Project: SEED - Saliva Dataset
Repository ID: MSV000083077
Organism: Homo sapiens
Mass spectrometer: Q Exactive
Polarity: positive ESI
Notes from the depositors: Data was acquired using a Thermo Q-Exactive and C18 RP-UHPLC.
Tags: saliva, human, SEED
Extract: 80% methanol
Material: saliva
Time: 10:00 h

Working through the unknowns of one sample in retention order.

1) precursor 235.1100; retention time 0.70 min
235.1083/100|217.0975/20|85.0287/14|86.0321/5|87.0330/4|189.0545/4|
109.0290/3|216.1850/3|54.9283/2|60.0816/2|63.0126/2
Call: Tentative composition C12H15N2O3+. Confidence 0.81.
Peak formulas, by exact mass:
  235.1083: precursor
  217.0975: C12H13N2O2+ (H2O lost)
  189.0545: C11H9O3+ (CH6N2 lost)
  109.0290: C6H5O2+ (C6H10N2O lost)
  85.0287: C4H5O2+ (C8H10N2O lost)
  60.0816: C3H10N+ (C9H5NO3 lost)

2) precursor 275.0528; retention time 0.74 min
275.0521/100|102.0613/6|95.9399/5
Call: Tentative composition C12H12NaO6+. This ion alone may not settle the call.

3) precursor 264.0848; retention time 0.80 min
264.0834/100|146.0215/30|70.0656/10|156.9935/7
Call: Tentative composition C11H15NNaO5+. Confidence 0.89.
Peak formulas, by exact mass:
  264.0834: precursor
  146.0215: C6H5NNaO2+ (C5H10O3 lost)
  70.0656: C4H8N+ (C7H7NaO5 lost)

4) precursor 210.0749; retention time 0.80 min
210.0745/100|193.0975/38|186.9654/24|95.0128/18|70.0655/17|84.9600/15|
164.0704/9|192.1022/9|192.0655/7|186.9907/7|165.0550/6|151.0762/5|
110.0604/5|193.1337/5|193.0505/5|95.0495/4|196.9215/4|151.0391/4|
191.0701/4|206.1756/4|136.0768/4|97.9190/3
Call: Tentative composition C8H13NNaO4+. This ion alone may not settle the call.

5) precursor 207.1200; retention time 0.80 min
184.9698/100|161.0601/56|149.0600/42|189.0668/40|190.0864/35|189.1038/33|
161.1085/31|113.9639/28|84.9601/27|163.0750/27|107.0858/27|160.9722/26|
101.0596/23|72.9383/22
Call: Small ions: 107.0858 C8H11+.

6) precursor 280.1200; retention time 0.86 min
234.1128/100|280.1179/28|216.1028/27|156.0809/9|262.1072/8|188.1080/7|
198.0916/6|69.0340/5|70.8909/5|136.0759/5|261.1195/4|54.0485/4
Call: Tentative composition C14H18NO5+. Confidence 0.59.
Peak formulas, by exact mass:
  280.1179: precursor
  262.1072: C14H16NO4+ (H2O lost)
  234.1128: C13H16NO3+ (CH2O2 lost)
  216.1028: C13H14NO2+ (CH2O2 + H2O lost)
  198.0916: C13H12NO+ (CH6O4 lost)
  188.1080: C12H14NO+ (C2H4O4 lost)
  156.0809: C11H10N+ (C3H8O5 lost)
  136.0759: C8H10NO+ (C6H8O4 lost)
  69.0340: C4H5O+
Structure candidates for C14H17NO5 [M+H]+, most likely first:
  6% O=C(O)C(Cc1ccccc1)N1CC(O)CC1C(=O)O (in silico)
  4% COc1ccccc1C1CNC(C(=O)O)C1CC(=O)O
  4% O=C(O)C1CCCN1C(Cc1ccc(O)cc1)C(=O)O
  86% not listed

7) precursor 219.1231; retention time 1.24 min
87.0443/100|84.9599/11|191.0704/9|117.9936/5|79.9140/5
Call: C10H19O5+; most likely C10H18O5 as [M+H]+. No structure assigned. Confidence 0.71.
Peak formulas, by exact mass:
  87.0443: C4H7O2+ (C6H12O3 lost)

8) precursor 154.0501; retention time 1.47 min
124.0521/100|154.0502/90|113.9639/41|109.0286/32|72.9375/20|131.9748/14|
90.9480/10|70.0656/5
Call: Tentative composition C7H8NO3+.

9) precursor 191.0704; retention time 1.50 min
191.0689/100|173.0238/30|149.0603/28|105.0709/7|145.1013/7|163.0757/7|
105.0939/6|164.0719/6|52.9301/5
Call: Mass differences fit CO to 163.0757, C2H2O to 149.0603, C3H2O3 to 105.0709.

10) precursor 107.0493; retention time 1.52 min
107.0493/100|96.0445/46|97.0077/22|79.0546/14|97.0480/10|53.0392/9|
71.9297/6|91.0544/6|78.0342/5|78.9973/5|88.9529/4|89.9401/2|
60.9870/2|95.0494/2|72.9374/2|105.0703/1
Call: Ion formula C7H7O+; adduct and structure open.

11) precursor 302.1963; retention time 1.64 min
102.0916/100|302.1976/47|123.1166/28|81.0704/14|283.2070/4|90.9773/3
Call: [M+H]+ of C15H27NO5; best candidate, uncertain: CC1(C)CC(OC(=O)CCC(=O)O)CC(C)(C)N1CCO. Confidence 0.65.
Peak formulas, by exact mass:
  302.1976: precursor
  123.1166: C9H15+ (C6H13NO5 lost)
  102.0916: C5H12NO+
  81.0704: C6H9+
Structure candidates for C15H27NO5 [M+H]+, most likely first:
  65% CC1(C)CC(OC(=O)CCC(=O)O)CC(C)(C)N1CCO
  5% CC1(C)CC(O)CC(C)(C)N1CCOC(=O)CCC(=O)O
  4% CCON1C(C)(C)CC(OC(=O)CCC(=O)O)CC1(C)C
  3% CC(O)N1C(C)(C)CC(OC(=O)CCC(=O)O)CC1(C)C
  23% not listed

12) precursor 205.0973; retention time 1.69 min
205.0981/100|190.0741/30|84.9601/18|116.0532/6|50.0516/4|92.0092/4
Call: C11H13N2O2+; most likely C11H12N2O2 as [M+H]+. No structure assigned.

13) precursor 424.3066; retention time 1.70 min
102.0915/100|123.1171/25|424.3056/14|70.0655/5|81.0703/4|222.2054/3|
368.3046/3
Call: C24H42NO5+; most likely C24H41NO5 as [M+H]+. No structure assigned. Confidence 0.88.
Peak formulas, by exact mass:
  424.3056: precursor
  123.1171: C9H15+
  102.0915: C5H12NO+
  81.0703: C6H9+
  70.0655: C4H8N+

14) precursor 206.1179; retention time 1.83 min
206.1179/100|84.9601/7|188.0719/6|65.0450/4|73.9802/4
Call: Tentative composition C12H16NO2+. A better scan would help confirm this.

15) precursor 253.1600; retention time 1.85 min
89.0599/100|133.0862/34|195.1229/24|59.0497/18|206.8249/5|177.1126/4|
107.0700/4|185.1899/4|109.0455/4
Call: Small ions: 133.0862 C6H13O3+, 89.0599 C4H9O2+, 59.0497 C3H7O+. Commonly read as 133.0862 (polyethylene glycol unit), 89.0599 (polyethylene glycol unit), though other structures fit.

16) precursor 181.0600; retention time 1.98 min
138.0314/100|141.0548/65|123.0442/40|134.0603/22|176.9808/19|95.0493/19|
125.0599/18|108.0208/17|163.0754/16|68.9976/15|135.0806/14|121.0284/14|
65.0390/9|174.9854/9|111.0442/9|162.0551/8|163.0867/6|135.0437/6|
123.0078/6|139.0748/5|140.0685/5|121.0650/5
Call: Tentative composition C8H9N2O3+. Confidence 0.81.
Peak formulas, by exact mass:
  141.0548: C7H9O3+ (CN2 lost)
  138.0314: C7H6O3+•
  125.0599: C7H9O2+ (CN2O lost)
  123.0442: C7H7O2+ (CH2N2O lost)
  121.0284: C7H5O2+ (CH4N2O lost)
  111.0442: C6H7O2+ (C2H2N2O lost)
  108.0208: C6H4O2+•
  95.0493: C6H7O+ (C2H2N2O2 lost)
  68.9976: C3HO2+ (C5H8N2O lost)
  65.0390: C5H5+ (C3H4N2O3 lost)

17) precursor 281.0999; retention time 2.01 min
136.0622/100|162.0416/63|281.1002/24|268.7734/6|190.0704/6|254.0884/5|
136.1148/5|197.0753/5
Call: Tentative composition C10H13N6O4+. Confidence 0.51.
Peak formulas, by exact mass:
  281.1002: precursor
  254.0884: C9H12N5O4+ (HCN lost)
  162.0416: C6H4N5O+ (C4H9NO3 lost)
  136.0622: C5H6N5+ (C5H7NO4 lost)
Structure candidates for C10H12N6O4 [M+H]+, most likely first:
  14% 3-hydroxy-2-(7H-purin-6-ylcarbamoylamino)butanoic acid, CC(O)C(NC(=O)Nc1ncnc2nc[nH]c12)C(=O)O
  86% not listed

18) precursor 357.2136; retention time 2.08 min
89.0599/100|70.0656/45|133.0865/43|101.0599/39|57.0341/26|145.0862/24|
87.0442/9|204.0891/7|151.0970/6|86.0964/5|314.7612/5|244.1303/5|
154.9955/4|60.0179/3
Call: Formula candidates: C16H29N4O5+ 0.71. The first would be C16H28N4O5 as [M+H]+. Assuming C16H29N4O5+: fragments: 244.1303 C10H18N3O4+, 151.0970 C6H15O4+, 145.0862 C7H13O3+, 133.0865 C6H13O3+, 101.0599 C5H9O2+, 89.0599 C4H9O2+, 87.0442 C4H7O2+, 86.0964 C5H12N+, 70.0656 C4H8N+, 57.0341 C3H5O+.

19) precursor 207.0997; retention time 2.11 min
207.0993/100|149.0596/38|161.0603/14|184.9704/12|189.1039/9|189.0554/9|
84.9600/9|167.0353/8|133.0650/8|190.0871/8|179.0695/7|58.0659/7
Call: Mass differences fit C2H4 to 179.0695. Small ions: 58.0659 C3H8N+.

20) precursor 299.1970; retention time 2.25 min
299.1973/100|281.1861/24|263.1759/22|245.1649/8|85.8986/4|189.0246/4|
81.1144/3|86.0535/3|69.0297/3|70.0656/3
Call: Tentative composition C15H27N2O4+. Confidence 0.83.
Peak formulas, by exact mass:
  299.1973: precursor
  281.1861: C15H25N2O3+ (H2O lost)
  263.1759: C15H23N2O2+ (2 H2O lost)
  245.1649: C15H21N2O+ (3 H2O lost)
  70.0656: C4H8N+

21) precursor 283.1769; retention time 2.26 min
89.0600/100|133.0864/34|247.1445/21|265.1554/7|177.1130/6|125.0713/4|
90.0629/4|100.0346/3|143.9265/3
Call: [M+H]+ of C12H26O7; probably Hexaethylene glycol, OCCOCCOCCOCCOCCOCCO or a near isomer. Confidence 0.79.
Peak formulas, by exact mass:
  177.1130: C8H17O4+ (C4H10O3 lost)
  133.0864: C6H13O3+ (C6H14O4 lost)
  89.0600: C4H9O2+ (C8H18O5 lost)
Structure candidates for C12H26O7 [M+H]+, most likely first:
  40% Hexaethylene glycol, OCCOCCOCCOCCOCCOCCO
  60% not listed

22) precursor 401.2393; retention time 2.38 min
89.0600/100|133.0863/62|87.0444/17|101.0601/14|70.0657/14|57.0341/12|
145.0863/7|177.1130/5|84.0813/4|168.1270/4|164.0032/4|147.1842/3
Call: Small ions: 145.0863 C7H13O3+, 133.0863 C6H13O3+, 101.0601 C5H9O2+, 89.0600 C4H9O2+, 87.0444 C4H7O2+, 70.0657 C4H8N+, 57.0341 C3H5O+. Commonly read as 133.0863 (polyethylene glycol unit), 89.0600 (polyethylene glycol unit), though other structures fit. Formula candidates: C18H33N4O6+ 0.37.
